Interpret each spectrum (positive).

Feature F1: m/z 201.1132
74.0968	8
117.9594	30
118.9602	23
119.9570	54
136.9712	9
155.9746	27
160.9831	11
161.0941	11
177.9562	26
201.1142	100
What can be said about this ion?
Reads as inorganic or metal-containing ion. (p = 0.80). Elutes at 8.7 min.

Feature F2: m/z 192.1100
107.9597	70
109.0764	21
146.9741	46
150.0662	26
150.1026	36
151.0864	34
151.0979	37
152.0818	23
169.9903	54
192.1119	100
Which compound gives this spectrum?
Small ions: 151.0979 C7H11N4+, 150.1026 C8H12N3+, 109.0764 C6H9N2+. Elutes at 8.4 min.

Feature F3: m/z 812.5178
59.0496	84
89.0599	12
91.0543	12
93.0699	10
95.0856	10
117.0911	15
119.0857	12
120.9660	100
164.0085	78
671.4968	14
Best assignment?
Tentative composition C45H76NNaO8P+. This scan alone may not settle the call. (p = 0.63). Elutes at 8.8 min.
Fragment ions: 59.0496 C3H7O+; 91.0543 C7H7+; 93.0699 C7H9+; 95.0856 C7H11+; 117.0911 C6H13O2+; 119.0857 C9H11+; 164.0085 C2H8NNaO4P+

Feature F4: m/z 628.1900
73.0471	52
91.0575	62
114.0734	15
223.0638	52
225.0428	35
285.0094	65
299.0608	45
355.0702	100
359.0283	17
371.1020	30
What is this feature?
Reads as siloxane background ion. (p = 0.95). Elutes at 8.9 min.

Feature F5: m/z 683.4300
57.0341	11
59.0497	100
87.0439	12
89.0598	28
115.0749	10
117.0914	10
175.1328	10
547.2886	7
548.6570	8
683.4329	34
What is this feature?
Candidate ion formulas, none certain: C44H59O6+ 0.38. Small ions: 117.0914 C6H13O2+, 89.0598 C4H9O2+, 87.0439 C4H7O2+, 59.0497 C3H7O+, 57.0341 C3H5O+. Often a marker: 89.0598 (polyethylene glycol unit); isomers are possible. Elutes at 8.7 min.

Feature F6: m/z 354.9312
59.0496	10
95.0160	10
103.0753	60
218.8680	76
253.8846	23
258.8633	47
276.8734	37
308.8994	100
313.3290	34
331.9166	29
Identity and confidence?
Reads as inorganic or metal-containing ion. (p = 0.80). Elutes at 8.7 min.

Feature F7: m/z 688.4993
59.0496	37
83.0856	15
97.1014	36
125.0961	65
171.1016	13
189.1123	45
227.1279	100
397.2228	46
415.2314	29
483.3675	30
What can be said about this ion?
Tentative composition C37H70NO10+. Elutes at 8.9 min.
Fragment ions: 59.0496 C3H7O+; 83.0856 C6H11+; 97.1014 C7H13+; 125.0961 C8H13O+; 171.1016 C9H15O3+; 189.1123 C9H17O4+; 227.1279 C12H19O4+; 415.2314 C21H35O8+; 483.3675 C28H51O6+

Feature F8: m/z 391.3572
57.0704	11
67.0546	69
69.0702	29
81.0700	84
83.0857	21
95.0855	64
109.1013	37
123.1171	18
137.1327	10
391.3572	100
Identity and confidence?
C26H47O2+; most likely C26H46O2 as [M+H]+. No structure assigned. Class: Fatty Acyls. (p = 0.89). Elutes at 8.6 min.
Fragment ions: 57.0704 C4H9+; 67.0546 C5H7+; 69.0702 C5H9+; 81.0700 C6H9+; 83.0857 C6H11+; 95.0855 C7H11+; 109.1013 C8H13+; 123.1171 C9H15+; 137.1327 C10H17+; 391.3572 precursor

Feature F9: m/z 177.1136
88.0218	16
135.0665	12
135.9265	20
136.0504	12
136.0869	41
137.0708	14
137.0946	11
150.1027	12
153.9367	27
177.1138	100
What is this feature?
Tentative composition C9H13N4+. This scan alone may not settle the call. (p = 0.78). Elutes at 8.7 min.
Fragment ions: 135.0665 C6H7N4+ (C3H6 lost); 136.0869 C7H10N3+ (C2H3N lost); 137.0946 C7H11N3+•; 150.1027 C8H12N3+ (HCN lost); 177.1138 precursor

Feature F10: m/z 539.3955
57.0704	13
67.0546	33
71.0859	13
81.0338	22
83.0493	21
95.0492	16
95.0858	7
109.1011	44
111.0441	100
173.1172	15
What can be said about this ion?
Candidate ion formulas, none certain: C31H55O7+ 0.36. Small ions: 173.1172 C9H17O3+, 111.0441 C6H7O2+, 109.1011 C8H13+, 95.0858 C7H11+, 95.0492 C6H7O+, 83.0493 C5H7O+, 81.0338 C5H5O+, 71.0859 C5H11+, 67.0546 C5H7+, 57.0704 C4H9+. Elutes at 8.6 min.

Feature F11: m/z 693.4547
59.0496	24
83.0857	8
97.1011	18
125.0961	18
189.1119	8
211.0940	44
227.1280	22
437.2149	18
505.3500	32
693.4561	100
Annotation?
Tentative composition C37H66NaO10+. Elutes at 8.9 min.
Fragment ions: 59.0496 C3H7O+; 83.0857 C6H11+; 97.1011 C7H13+; 125.0961 C8H13O+; 189.1119 C9H17O4+; 211.0940 C9H16NaO4+; 227.1280 C12H19O4+; 437.2149 C21H34NaO8+; 505.3500 C28H50NaO6+; 693.4561 precursor

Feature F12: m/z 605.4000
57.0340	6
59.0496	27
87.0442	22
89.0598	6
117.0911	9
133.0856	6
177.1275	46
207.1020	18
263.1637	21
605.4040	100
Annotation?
Candidate ion formulas, none certain: C30H57N2O10+ 0.40. Small ions: 117.0911 C6H13O2+, 89.0598 C4H9O2+, 87.0442 C4H7O2+, 59.0496 C3H7O+, 57.0340 C3H5O+. Elutes at 8.6 min.

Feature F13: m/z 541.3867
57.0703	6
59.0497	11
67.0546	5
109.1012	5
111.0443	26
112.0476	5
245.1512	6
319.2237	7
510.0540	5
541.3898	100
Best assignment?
Candidate ion formulas, none certain: C32H54NaO5+ 0.08. Small ions: 111.0443 C6H7O2+, 109.1012 C8H13+, 67.0546 C5H7+, 59.0497 C3H7O+, 57.0703 C4H9+. Elutes at 8.5 min.

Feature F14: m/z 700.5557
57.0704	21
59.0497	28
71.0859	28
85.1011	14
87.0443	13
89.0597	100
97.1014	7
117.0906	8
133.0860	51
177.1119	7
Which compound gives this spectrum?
Tentatively CCCCCCCCCCCCCCCCOCCOCCOCCOCCOCCOCCOCCOCCOCCOCCO or a related isomer (C36H74O11, [M+NH4]+). Class: Organooxygen compounds. (p = 0.52). Elutes at 8.5 min.
Fragment ions: 57.0704 C4H9+; 59.0497 C3H7O+; 71.0859 C5H11+; 85.1011 C6H13+; 87.0443 C4H7O2+; 89.0597 C4H9O2+; 97.1014 C7H13+; 117.0906 C6H13O2+; 133.0860 C6H13O3+; 177.1119 C8H17O4+
Possible structures for C36H74O11 [M+NH4]+ (probability): CCCCCCCCCCCCCCCCOCCOCCOCCOCCOCCOCCOCCOCCOCCOCCO: 0.40; not listed: 0.60

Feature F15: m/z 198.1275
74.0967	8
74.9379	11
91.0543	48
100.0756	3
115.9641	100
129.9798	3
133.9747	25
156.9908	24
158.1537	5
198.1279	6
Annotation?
Ion formula C14H16N+; adduct and structure open. Much of the strong signal is not assigned to this ion. Elutes at 8.7 min.

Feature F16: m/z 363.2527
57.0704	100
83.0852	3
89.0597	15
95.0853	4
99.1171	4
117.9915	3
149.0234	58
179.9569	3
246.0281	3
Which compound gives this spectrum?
Tentatively Diheptyl phthalate, CCCCCCCOC(=O)c1ccccc1C(=O)OCCCCCCC or a related isomer (C22H34O4, [M+H]+). Class: Benzene and substituted derivatives. (p = 0.64). Elutes at 8.6 min.
Fragment ions: 57.0704 C4H9+; 95.0853 C7H11+; 149.0234 C8H5O3+
Possible structures for C22H34O4 [M+H]+ (probability): Diisoheptyl phthalate, CC(C)CCCCOC(=O)c1ccccc1C(=O)OCCCCC(C)C: 0.30; Diheptyl phthalate, CCCCCCCOC(=O)c1ccccc1C(=O)OCCCCCCC: 0.13; bis(4,4-dimethylpentyl) benzene-1,2-dicarboxylate, CC(C)(C)CCCOC(=O)c1ccccc1C(=O)OCCCC(C)(C)C: 0.08; bis(2-ethylpentyl) benzene-1,2-dicarboxylate, CCCC(CC)COC(=O)c1ccccc1C(=O)OCC(CC)CCC: 0.05; bis(4-methylhexyl) benzene-1,2-dicarboxylate, CCC(C)CCCOC(=O)c1ccccc1C(=O)OCCCC(C)CC: 0.05; not listed: 0.39

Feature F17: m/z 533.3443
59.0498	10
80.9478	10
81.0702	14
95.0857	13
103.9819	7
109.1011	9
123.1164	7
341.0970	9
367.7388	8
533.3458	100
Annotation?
Tentative composition C29H50NaO7+. This ion alone may not settle the call. (p = 0.56). Elutes at 8.8 min.
Fragment ions: 59.0498 C3H7O+; 81.0702 C6H9+; 95.0857 C7H11+; 109.1011 C8H13+; 123.1164 C9H15+; 533.3458 precursor

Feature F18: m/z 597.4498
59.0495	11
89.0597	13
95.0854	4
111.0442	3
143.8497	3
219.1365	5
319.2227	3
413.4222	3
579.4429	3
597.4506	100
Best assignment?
Small ions: 111.0442 C6H7O2+, 95.0854 C7H11+, 89.0597 C4H9O2+, 59.0495 C3H7O+. Often a marker: 89.0597 (polyethylene glycol unit); isomers are possible. Elutes at 8.9 min.

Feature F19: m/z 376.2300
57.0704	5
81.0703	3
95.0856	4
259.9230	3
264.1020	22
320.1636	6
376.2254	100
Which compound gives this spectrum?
Small ions: 95.0856 C7H11+, 81.0703 C6H9+, 57.0704 C4H9+. Elutes at 8.7 min.

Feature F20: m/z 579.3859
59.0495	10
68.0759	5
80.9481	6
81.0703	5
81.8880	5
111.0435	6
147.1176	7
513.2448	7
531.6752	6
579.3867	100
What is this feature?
Tentative composition C31H56NaO8+. Elutes at 8.4 min.
Fragment ions: 59.0495 C3H7O+; 81.0703 C6H9+; 111.0435 C6H7O2+; 147.1176 C11H15+; 579.3867 precursor

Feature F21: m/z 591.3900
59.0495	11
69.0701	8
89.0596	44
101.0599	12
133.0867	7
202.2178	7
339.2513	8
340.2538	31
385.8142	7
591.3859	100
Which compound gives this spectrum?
Small ions: 101.0599 C5H9O2+, 89.0596 C4H9O2+, 69.0701 C5H9+, 59.0495 C3H7O+. Often a marker: 89.0596 (polyethylene glycol unit); isomers are possible. Elutes at 8.5 min.

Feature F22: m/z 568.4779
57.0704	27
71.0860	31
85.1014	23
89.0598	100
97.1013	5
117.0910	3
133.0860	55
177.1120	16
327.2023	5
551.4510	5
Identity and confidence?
Tentatively CCCCCCCCCCCCCCCCOCCOCCOCCOCCOCCOCCOCCO or a related isomer (C30H62O8, [M+NH4]+). Class: Organooxygen compounds. (p = 0.65). Elutes at 8.6 min.
Fragment ions: 57.0704 C4H9+; 71.0860 C5H11+; 85.1014 C6H13+; 97.1013 C7H13+; 327.2023 C14H31O8+; 551.4510 C30H63O8+ (NH3 lost)
Possible structures for C30H62O8 [M+NH4]+ (probability): CCCCCCCCCCCCCCCCOCCOCCOCCOCCOCCOCCOCCO: 0.65; not listed: 0.35

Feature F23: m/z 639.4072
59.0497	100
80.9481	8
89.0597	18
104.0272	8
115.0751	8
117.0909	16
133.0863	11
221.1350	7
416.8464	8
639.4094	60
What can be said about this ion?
Small ions: 133.0863 C6H13O3+, 117.0909 C6H13O2+, 89.0597 C4H9O2+, 59.0497 C3H7O+. Often a marker: 89.0597 (polyethylene glycol unit); isomers are possible. Elutes at 8.7 min.

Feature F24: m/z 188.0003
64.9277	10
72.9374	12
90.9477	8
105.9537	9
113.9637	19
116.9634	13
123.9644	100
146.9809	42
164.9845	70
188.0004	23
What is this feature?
Reads as inorganic or metal-containing ion. (p = 0.80). Elutes at 8.5 min.

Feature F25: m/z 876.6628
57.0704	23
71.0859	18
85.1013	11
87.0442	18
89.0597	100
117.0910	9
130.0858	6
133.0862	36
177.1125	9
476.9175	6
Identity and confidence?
Tentatively CCCCCCCCCCCCCCCCOCCOCCOCCOCCOCCOCCOCCOCCOCCOCCOCCOCCOCCOCCO or a related isomer (C44H90O15, [M+NH4]+). Class: Organooxygen compounds. (p = 0.58). Elutes at 8.4 min.
Fragment ions: 57.0704 C4H9+; 71.0859 C5H11+; 85.1013 C6H13+; 87.0442 C4H7O2+; 89.0597 C4H9O2+; 117.0910 C6H13O2+; 133.0862 C6H13O3+; 177.1125 C8H17O4+
Possible structures for C44H90O15 [M+NH4]+ (probability): CCCCCCCCCCCCCCCCOCCOCCOCCOCCOCCOCCOCCOCCOCCOCCOCCOCCOCCOCCO: 0.58; not listed: 0.42

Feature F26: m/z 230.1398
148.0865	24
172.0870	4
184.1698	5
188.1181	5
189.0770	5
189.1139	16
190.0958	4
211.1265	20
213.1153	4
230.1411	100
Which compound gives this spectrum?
Ion formula C12H16N5+; adduct and structure open. This scan alone may not settle the call. (p = 0.98). Elutes at 8.7 min.
Fragment ions: 148.0865 C8H10N3+ (C4H6N2 lost); 172.0870 C10H10N3+ (C2H6N2 lost); 188.1181 C11H14N3+ (CH2N2 lost); 189.1139 C10H13N4+ (C2H3N lost); 230.1411 precursor

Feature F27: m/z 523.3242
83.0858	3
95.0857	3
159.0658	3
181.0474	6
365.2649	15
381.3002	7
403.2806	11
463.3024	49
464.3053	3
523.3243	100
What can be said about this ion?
C27H48NaO8+; most likely C27H48O8 as [M+Na]+. No structure assigned. (p = 0.97). Elutes at 8.6 min.
Fragment ions: 83.0858 C6H11+; 95.0857 C7H11+; 159.0658 C7H11O4+; 181.0474 C7H10NaO4+; 381.3002 C23H41O4+; 403.2806 C23H40NaO4+; 463.3024 C25H44NaO6+ (C2H4O2 lost); 523.3243 precursor
Possible structures for C27H48O8 [M+Na]+ (probability): 2,3-diacetyloxypropyl 12-acetyloxyoctadecanoate, CCCCCCC(CCCCCCCCCCC(=O)OCC(COC(C)=O)OC(C)=O)OC(C)=O: 0.30; 1,3-diacetyloxypropan-2-yl 12-acetyloxyoctadecanoate, CCCCCCC(CCCCCCCCCCC(=O)OC(COC(C)=O)COC(C)=O)OC(C)=O: 0.13; CCCCCCCC(CCCCCCCCCC(=O)OCC(COC(C)=O)OC(C)=O)OC(C)=O: 0.10; 2,3-diacetyloxypropyl 10-acetyloxyoctadecanoate, CCCCCCCCC(CCCCCCCCC(=O)OCC(COC(C)=O)OC(C)=O)OC(C)=O: 0.05; 2,3-diacetyloxypropyl 3-acetyloxyoctadecanoate, CCCCCCCCCCCCCCCC(CC(=O)OCC(COC(C)=O)OC(C)=O)OC(C)=O: 0.04; not listed: 0.38

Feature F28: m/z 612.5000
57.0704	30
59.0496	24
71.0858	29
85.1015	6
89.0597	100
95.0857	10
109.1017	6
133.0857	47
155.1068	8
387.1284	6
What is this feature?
Small ions: 155.1068 C9H15O2+, 133.0857 C6H13O3+, 109.1017 C8H13+, 95.0857 C7H11+, 89.0597 C4H9O2+, 85.1015 C6H13+, 71.0858 C5H11+, 59.0496 C3H7O+, 57.0704 C4H9+. Often a marker: 133.0857 (polyethylene glycol unit), 89.0597 (polyethylene glycol unit); isomers are possible. Elutes at 8.6 min.

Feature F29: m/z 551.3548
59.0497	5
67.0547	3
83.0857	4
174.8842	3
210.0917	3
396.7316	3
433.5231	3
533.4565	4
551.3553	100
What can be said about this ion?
Ion formula C29H52NaO8+; adduct and structure open. This scan alone may not settle the call. Elutes at 8.8 min.

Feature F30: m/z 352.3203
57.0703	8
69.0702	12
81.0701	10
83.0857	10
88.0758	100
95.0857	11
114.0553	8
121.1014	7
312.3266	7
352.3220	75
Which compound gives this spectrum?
C22H42NO2+; most likely C22H41NO2 as [M+H]+. No structure assigned. (p = 0.88). Elutes at 8.5 min.
Fragment ions: 57.0703 C4H9+; 69.0702 C5H9+; 81.0701 C6H9+; 83.0857 C6H11+; 88.0758 C4H10NO+; 95.0857 C7H11+; 114.0553 C5H8NO2+; 121.1014 C9H13+; 352.3220 precursor
Possible structures for C22H41NO2 [M+H]+ (probability): 1-morpholin-4-yloctadec-9-en-1-one, CCCCCCCCC=CCCCCCCCC(=O)N1CCOCC1: 0.45; not listed: 0.55

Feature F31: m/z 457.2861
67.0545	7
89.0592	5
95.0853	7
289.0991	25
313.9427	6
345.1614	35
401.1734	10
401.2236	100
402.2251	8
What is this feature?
Tentative composition C28H42O3P+. (p = 0.71). Elutes at 8.7 min.
Fragment ions: 67.0545 C5H7+; 95.0853 C7H11+; 289.0991 C16H18O3P+; 345.1614 C20H26O3P+; 401.2236 C24H34O3P+ (C4H8 lost)
Possible structures for C28H41O3P [M+H]+ (probability): CC(C)(C)c1cc(C(C)(C)C)c2op(O)oc3c(C(C)(C)C)cc(C(C)(C)C)cc3c2c1: 0.27; not listed: 0.73

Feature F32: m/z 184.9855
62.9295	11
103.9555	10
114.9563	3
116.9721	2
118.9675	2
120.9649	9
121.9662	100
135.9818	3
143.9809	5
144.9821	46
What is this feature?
Reads as inorganic or metal-containing ion. (p = 0.80). Elutes at 8.8 min.

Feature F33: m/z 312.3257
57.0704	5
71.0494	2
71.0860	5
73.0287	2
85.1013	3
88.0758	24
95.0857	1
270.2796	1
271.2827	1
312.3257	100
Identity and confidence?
Tentatively N-hexadecylbutanamide, CCCCCCCCCCCCCCCCNC(=O)CCC or a related isomer (C20H41NO, [M+H]+). (p = 0.50). Elutes at 8.7 min.
Fragment ions: 57.0704 C4H9+; 71.0494 C4H7O+; 71.0860 C5H11+; 85.1013 C6H13+; 88.0758 C4H10NO+; 95.0857 C7H11+; 270.2796 C17H36NO+ (C3H6 lost); 312.3257 precursor
Possible structures for C20H41NO [M+H]+ (probability): N-hexadecylbutanamide, CCCCCCCCCCCCCCCCNC(=O)CCC: 0.35; N-hexadecyl-2-methylpropanamide, CCCCCCCCCCCCCCCCNC(=O)C(C)C: 0.04; not listed: 0.61

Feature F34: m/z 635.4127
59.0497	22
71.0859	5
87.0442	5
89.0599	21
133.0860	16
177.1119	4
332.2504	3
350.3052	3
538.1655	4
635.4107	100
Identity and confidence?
Small ions: 133.0860 C6H13O3+, 89.0599 C4H9O2+, 87.0442 C4H7O2+, 71.0859 C5H11+, 59.0497 C3H7O+. Often a marker: 133.0860 (polyethylene glycol unit), 89.0599 (polyethylene glycol unit); isomers are possible. Elutes at 8.9 min.

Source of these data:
Sample origin: Mus musculus
Instrument: Q Exactive
Run details: treatment: control (no sleep deprivation); extract: methanol-water (4:1); health: healthy; strain: C57BL/6N; method: C18 reverse phase, positive mode, Q Exactive; material: serum
Title: ONR Primary - plasma
Keywords: sleep, GNPS, plasma, metabolomics
MassIVE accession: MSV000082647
